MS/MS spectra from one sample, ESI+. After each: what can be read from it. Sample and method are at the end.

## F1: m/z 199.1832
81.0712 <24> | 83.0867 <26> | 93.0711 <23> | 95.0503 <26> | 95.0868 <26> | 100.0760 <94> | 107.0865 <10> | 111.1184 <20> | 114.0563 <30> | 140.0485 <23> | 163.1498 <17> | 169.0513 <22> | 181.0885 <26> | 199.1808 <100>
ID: No confident match or formula. Retention 0.1 min.

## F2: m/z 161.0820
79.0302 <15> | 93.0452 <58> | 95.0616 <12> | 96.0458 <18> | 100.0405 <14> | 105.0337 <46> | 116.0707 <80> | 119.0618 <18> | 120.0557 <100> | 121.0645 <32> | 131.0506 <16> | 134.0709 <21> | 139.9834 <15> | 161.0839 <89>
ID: Losses from the precursor: HCN to 134.0709. By mass alone: 121.0645 C8H9O+, 120.0557 C6H6N3+, 93.0452 C5H5N2+. Retention 0.1 min.

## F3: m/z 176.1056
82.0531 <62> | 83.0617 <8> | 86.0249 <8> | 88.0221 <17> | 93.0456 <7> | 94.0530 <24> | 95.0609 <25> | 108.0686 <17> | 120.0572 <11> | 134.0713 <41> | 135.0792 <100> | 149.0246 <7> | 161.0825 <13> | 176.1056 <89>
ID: By mass alone: 161.0825 C8H9N4+, 134.0713 C7H8N3+. Retention 0.2 min.

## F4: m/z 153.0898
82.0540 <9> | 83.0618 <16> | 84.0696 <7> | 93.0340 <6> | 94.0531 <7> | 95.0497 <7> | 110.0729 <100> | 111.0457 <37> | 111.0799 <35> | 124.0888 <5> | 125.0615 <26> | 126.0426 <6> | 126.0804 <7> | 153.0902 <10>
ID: Losses from the precursor: C2H2O to 111.0799. C9H13O2+; most likely C9H12O2 as [M+H]+. No structure assigned. (p = 0.70). Retention 0.2 min.
Chance of each structure for C9H12O2 [M+H]+: 3,5-Dimethoxytoluene, COc1cc(C)cc(OC)c1, p=18%; Trimethylhydroquinone, Cc1cc(O)c(C)c(C)c1O, p=7%; 4-methyl-2-propylcyclopent-4-ene-1,3-dione, CCCC1C(=O)C=C(C)C1=O, p=7%; 1-(5-methoxycyclohexa-1,4-dien-1-yl)ethanone, COC1=CCC=C(C(C)=O)C1, p=5%; not listed, p=63%

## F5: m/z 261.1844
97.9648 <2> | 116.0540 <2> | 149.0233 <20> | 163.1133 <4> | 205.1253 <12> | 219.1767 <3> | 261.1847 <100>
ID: Best ion formula, uncertain: C17H25O2+. This spectrum alone may not be enough to confirm it. Retention 0.2 min.

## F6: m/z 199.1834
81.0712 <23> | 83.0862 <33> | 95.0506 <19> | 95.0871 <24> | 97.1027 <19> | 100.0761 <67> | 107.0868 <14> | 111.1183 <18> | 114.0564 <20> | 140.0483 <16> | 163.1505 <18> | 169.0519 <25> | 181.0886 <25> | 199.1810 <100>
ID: No confident match or formula. Retention 0.2 min.

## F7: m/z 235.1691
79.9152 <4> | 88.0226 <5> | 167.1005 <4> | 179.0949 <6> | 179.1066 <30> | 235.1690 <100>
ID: Losses from the precursor: C4H8 to 179.1066. C15H23O2+; most likely C15H22O2 as [M+H]+. No structure assigned. (p = 0.80). Retention 0.3 min.

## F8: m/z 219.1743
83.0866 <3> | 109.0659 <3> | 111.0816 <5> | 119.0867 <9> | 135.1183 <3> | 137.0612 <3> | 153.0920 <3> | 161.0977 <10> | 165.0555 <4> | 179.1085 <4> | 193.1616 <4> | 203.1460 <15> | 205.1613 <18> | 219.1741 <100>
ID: Best ion formula, uncertain: C15H23O+. Retention 0.3 min.

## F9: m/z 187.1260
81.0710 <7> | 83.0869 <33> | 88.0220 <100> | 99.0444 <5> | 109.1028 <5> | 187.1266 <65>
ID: [M+H]+ of C9H18N2S; best candidate, uncertain: 3-cyclohexyl-1,1-dimethylthiourea, CN(C)C(=S)NC1CCCCC1. (p = 0.65). Retention 0.3 min.
Chance of each structure for C9H18N2S [M+H]+: 3-cyclohexyl-1,1-dimethylthiourea, CN(C)C(=S)NC1CCCCC1, p=65%; not listed, p=35%

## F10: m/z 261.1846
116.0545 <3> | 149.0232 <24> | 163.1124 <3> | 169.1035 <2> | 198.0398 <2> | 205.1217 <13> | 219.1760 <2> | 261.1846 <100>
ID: Losses from the precursor: C4H8 to 205.1217. Best ion formula, uncertain: C17H25O2+. This spectrum alone may not be enough to confirm it. Retention 0.3 min.

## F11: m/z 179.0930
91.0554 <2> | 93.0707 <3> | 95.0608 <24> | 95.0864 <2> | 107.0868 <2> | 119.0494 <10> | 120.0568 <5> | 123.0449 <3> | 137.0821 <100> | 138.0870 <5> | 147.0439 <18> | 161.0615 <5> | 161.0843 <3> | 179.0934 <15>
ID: Losses from the precursor: C2H2O to 137.0821. Best ion formula, uncertain: C8H11N4O+. A better scan would help confirm this. (p = 0.78). Retention 0.3 min.

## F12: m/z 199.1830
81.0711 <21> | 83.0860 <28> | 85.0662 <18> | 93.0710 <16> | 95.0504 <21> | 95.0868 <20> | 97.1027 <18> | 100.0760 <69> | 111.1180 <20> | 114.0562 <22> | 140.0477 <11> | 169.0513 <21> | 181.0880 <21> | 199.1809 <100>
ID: Unknown. Retention 0.3 min.

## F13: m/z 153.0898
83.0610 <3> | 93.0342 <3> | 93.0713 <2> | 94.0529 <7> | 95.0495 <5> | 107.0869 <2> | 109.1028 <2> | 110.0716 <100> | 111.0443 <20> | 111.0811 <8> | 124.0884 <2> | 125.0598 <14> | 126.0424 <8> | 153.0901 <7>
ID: Losses from the precursor: C2H4 to 125.0598. C9H13O2+; most likely C9H12O2 as [M+H]+. No structure assigned. Retention 0.4 min.

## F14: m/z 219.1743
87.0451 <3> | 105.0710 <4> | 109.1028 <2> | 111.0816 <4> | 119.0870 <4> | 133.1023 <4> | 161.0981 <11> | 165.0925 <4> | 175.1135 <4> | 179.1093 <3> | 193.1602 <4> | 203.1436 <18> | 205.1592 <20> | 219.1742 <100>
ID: Best ion formula, uncertain: C15H23O+. Retention 0.4 min.

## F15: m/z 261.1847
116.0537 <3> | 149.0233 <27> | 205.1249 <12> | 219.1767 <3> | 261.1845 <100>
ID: Best ion formula, uncertain: C17H25O2+. This spectrum alone may not be enough to confirm it. Retention 0.4 min.

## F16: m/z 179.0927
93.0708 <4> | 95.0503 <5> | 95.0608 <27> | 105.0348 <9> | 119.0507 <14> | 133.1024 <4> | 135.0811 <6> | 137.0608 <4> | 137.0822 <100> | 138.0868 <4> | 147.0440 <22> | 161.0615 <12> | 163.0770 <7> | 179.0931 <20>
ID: Losses from the precursor: C2H2O to 137.0822. Best ion formula, uncertain: C8H11N4O+. A better scan would help confirm this. (p = 0.78). Retention 0.4 min.

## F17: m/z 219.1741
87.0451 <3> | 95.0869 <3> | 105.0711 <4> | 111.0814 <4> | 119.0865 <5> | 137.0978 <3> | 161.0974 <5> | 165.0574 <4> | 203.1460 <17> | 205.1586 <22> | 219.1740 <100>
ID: Best ion formula, uncertain: C15H23O+. Retention 0.5 min.

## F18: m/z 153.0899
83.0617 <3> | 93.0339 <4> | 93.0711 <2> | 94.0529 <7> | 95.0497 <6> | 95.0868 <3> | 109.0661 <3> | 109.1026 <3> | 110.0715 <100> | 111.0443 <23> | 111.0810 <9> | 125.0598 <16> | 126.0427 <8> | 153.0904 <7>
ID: Losses from the precursor: C2H4 to 125.0598. C9H13O2+; most likely C9H12O2 as [M+H]+. No structure assigned. Retention 0.5 min.

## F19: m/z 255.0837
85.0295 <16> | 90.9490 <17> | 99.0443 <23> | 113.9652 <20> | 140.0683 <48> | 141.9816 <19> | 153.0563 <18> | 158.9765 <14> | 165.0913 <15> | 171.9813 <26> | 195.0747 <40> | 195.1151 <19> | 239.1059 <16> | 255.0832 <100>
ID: Best ion formula, uncertain: C10H16NaO6+. This ion alone may not settle the call. Much of the strong signal is not assigned to this ion. Retention 0.5 min.

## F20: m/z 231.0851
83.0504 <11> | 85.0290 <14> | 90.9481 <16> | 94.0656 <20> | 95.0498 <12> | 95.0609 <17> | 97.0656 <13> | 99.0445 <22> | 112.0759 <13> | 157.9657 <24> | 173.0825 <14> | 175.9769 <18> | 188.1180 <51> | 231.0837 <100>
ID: By mass alone: 99.0445 C5H7O2+, 95.0609 C5H7N2+, 94.0656 C6H8N+. Retention 0.5 min.

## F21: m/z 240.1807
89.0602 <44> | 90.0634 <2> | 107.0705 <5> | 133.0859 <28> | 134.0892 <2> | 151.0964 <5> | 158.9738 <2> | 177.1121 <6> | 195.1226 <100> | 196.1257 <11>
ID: Losses from the precursor: C2H7N to 195.1226. Likely 3,6,9,12-Tetraoxatetradecan-1-ol, CCOCCOCCOCCOCCO (C10H22O5, [M+NH4]+). Class: Organooxygen compounds. (p = 0.73). Retention 0.5 min.
Chance of each structure for C10H22O5 [M+NH4]+: 3,6,9,12-Tetraoxatetradecan-1-ol, CCOCCOCCOCCOCCO, p=73%; not listed, p=27%

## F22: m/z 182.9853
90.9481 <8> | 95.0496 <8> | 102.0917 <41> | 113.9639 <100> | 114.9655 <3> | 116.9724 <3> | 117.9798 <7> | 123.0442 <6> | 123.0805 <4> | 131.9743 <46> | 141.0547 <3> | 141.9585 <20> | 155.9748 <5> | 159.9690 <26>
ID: Likely iron adduct ion: FeC5H7N2O2+. (p = 0.70). Retention 0.6 min.

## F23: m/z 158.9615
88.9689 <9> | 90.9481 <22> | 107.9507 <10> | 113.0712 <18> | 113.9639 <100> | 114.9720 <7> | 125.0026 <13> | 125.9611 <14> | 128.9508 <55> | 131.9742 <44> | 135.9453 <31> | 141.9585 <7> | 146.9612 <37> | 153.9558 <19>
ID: Reads as inorganic or metal-containing ion. (p = 0.80). Retention 0.6 min.

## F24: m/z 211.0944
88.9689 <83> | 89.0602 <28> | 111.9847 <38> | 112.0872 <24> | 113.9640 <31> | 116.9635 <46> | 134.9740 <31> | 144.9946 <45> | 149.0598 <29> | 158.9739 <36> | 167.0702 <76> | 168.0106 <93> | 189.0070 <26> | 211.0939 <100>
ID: By mass alone: 112.0872 C5H10N3+, 89.0602 C4H9O2+. Retention 0.6 min.

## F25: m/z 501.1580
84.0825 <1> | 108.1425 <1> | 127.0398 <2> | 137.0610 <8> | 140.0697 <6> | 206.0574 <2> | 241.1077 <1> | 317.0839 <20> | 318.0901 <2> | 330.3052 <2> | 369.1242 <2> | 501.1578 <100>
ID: [M+Na]+ of C20H30O13; a weak lead is Kelampayoside A, COc1cc(OC2OC(COC3OCC(O)(CO)C3O)C(O)C(O)C2O)cc(OC)c1OC or something close to it. A better scan would help confirm this. (p = 0.61). Retention 0.6 min.
Chance of each structure for C20H30O13 [M+Na]+: Kelampayoside A, COc1cc(OC2OC(COC3OCC(O)(CO)C3O)C(O)C(O)C2O)cc(OC)c1OC, p=13%; COc1cc(OC2OC(COC3OCC(O)C(O)C3O)C(O)C(O)C2O)cc(OC)c1OC, p=4%; not listed, p=83%

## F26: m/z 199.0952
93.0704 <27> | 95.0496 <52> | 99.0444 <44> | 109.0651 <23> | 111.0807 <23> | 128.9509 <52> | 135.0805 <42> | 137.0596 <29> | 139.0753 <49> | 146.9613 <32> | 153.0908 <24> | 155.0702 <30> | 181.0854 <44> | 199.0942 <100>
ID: Losses from the precursor: H2O to 181.0854, CH2O2 to 153.0908, C2H4O2 to 139.0753. By mass alone: 155.0702 C8H11O3+, 99.0444 C5H7O2+, 95.0496 C6H7O+. Retention 0.6 min.

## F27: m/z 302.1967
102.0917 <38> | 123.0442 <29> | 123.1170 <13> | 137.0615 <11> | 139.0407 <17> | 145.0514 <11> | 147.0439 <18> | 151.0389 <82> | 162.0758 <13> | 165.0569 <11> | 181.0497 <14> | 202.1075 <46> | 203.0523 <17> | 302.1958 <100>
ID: [M+H]+ of C15H27NO5; best candidate, uncertain: CC1(C)CC(OC(=O)CCC(=O)O)CC(C)(C)N1CCO. A better scan would help confirm this. (p = 0.52). Retention 0.6 min.
Chance of each structure for C15H27NO5 [M+H]+: CC1(C)CC(OC(=O)CCC(=O)O)CC(C)(C)N1CCO, p=52%; not listed, p=48%

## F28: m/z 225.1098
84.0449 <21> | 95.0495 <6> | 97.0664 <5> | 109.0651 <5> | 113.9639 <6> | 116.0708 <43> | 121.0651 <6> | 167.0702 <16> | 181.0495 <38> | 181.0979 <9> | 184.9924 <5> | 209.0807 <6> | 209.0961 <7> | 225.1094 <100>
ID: C10H18NaO4+; most likely C10H18O4 as [M+Na]+. No structure assigned. Retention 0.7 min.

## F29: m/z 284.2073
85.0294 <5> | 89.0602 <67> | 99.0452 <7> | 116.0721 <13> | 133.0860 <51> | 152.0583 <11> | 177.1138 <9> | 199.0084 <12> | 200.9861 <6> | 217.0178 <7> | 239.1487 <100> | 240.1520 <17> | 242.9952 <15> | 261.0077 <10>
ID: Losses from the precursor: C2H7N to 239.1487. C12H30NO6+; most likely C12H26O6 as [M+NH4]+. No structure assigned. A better scan would help confirm this. (p = 0.70). Retention 0.7 min.

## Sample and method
Source given for the study: environmental samples
Mass spectrometer: Q Exactive
Setting: roommates apartment
Material: surface swab
Extract: 50% ethanol swab
Title: MS Human Habitat Group 4
